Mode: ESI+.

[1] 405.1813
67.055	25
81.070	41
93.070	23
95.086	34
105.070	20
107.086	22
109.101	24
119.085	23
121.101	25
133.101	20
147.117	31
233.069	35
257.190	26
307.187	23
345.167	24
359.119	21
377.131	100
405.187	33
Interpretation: Low-mass fragments fit 147.117 C11H15+, 95.086 C7H11+, 81.070 C6H9+. Observed at 307 s.

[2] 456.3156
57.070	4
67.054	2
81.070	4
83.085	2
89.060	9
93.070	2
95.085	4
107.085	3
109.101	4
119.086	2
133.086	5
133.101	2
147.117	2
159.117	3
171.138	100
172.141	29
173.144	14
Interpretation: Low-mass fragments fit 171.138 C10H19O2+, 89.060 C4H9O2+. Ranked ion formulas (unconfirmed): C21H46NO9+ (score 0.20, explains 78%). Observed at 311 s.

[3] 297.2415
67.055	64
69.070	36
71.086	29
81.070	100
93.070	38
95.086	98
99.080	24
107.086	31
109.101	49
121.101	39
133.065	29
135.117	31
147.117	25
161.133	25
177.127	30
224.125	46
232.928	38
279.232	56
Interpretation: Neutral losses: H2O to 279.232. A weak lead: FA 18:1;O2, C18H34O4, [M+H-H2O]+. Estimated probability 0.53. Observed at 308 s.

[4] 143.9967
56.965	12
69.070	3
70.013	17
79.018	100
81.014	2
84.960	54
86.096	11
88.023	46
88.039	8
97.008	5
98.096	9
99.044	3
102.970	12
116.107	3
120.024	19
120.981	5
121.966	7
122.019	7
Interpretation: Low-mass fragments fit 79.018 C5H3O+. Observed at 305 s.

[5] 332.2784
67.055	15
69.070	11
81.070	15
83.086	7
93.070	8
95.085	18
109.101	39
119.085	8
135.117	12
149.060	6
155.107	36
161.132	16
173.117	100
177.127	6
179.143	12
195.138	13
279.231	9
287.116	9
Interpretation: Likely formula C18H34O4 ([M+NH4]+, ion C18H38NO4+). Estimated probability 0.85. Observed at 308 s.

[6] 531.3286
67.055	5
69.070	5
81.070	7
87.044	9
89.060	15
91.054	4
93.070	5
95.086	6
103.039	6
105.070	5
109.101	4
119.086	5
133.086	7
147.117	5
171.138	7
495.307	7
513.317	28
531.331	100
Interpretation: Neutral losses: H2O to 513.317, 2 H2O to 495.307. Low-mass fragments fit 89.060 C4H9O2+, 87.044 C4H7O2+, 81.070 C6H9+. Ranked ion formulas (unconfirmed): C26H47N2O9+ (score 0.28, explains 100%). Observed at 305 s.

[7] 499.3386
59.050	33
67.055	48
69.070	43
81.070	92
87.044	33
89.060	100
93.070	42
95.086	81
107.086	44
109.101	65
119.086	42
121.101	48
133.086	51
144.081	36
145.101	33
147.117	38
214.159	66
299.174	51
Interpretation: Low-mass fragments fit 95.086 C7H11+, 89.060 C4H9O2+, 81.070 C6H9+. Ranked ion formulas (unconfirmed): C26H47N2O7+ (score 0.15, explains 100%). Observed at 308 s.

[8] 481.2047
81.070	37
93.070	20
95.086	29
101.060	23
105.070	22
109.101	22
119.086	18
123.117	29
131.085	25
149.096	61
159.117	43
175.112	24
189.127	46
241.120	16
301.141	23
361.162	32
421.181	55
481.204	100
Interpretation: Neutral losses: C6H12O6 to 301.141. Likely formula C22H34O10 ([M+Na]+, ion C22H34NaO10+). A better scan would help confirm this. Estimated probability 0.88. Observed at 309 s.

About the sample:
Sample origin: Homo sapiens
MS platform: Q Exactive
Study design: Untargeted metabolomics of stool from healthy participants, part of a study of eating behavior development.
Method: C18 RP-UHPLC, Q Exactive, positive mode
Clinical group: healthy
Material: stool
Extract: ethanol-water (9:1)
Study: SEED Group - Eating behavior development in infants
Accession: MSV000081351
